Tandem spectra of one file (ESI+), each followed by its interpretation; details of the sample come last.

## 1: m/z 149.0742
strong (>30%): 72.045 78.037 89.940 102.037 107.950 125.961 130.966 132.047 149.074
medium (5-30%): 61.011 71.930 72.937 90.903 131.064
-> Tentatively 3-amino-N-(2-sulfanylethyl)propanamide, NCCC(=O)NCCS (C5H12N2OS, [M+H]+). This spectrum alone may not be enough to confirm it. Observed at 1.4 min.
Chance of each structure for C5H12N2OS [M+H]+: 3-amino-N-(2-sulfanylethyl)propanamide, NCCC(=O)NCCS (52%) | something else (48%)
Peak assignments: 149.074 precursor | 132.047 C5H10NOS+ | 131.064 C5H11N2S+ | 102.037 C4H8NS+ | 78.037 C2H8NS+ | 72.045 C3H6NO+ | 61.011 C2H5S+

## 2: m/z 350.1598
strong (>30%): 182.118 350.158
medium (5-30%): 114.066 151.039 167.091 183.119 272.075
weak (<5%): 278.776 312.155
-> Likely formula C18H23NO6 ([M+H]+, ion C18H24NO6+). Likely class: Benzene and substituted derivatives. Observed at 2.6 min.
Chance of each structure for C18H23NO6 [M+H]+: Methylvanillylecgonine, COC(=O)C1C(OC(=O)c2ccc(OC)c(O)c2)CC2CCC1N2C (43%) | COC(=O)C1C(OC(=O)c2ccc(O)c(OC)c2)CC2CCC1N2C (in silico) (5%) | something else (52%)
Peak assignments: 350.158 precursor | 182.118 C10H16NO2+ | 167.091 C6H15O5+ | 151.039 C8H7O3+

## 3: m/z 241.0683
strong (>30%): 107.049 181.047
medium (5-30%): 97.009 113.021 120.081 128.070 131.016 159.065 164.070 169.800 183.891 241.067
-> Tentatively triacetin, CC(=O)OCC(COC(C)=O)OC(C)=O (C9H14O6, [M+Na]+). Observed at 2.9 min.
Chance of each structure for C9H14O6 [M+Na]+: triacetin, CC(=O)OCC(COC(C)=O)OC(C)=O (64%) | something else (36%)
Peak assignments: 241.067 precursor | 181.047 C7H10NaO4+ | 159.065 C7H11O4+ | 113.021 C3H6NaO3+ | 107.049 C7H7O+

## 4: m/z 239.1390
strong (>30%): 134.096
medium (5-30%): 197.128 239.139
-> Likely formula C12H18N2O3 ([M+H]+, ion C12H19N2O3+). Observed at 3.0 min.
Peak assignments: 239.139 precursor | 197.128 C10H17N2O2+ | 134.096 C9H12N+

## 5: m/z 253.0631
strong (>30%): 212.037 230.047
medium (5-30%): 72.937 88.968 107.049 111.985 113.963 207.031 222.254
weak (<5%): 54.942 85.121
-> Reads as iron adduct ion (FeC10H17N2O2+). Observed at 3.6 min.

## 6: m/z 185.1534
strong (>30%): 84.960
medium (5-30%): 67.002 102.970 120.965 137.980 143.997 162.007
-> Composition C11H21O2+; not identified further. Another ion of the same compound would help confirm this. Some main peaks are unassigned, so the spectrum may be mixed. Observed at 4.4 min.

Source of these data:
Source: Rattus norvegicus
MS platform: Q Exactive
Material: cecum
Method: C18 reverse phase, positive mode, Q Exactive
Setting: site MI
Extract: 50% MeOH
Data set: CMI - SEED - Cecum Metabolomics
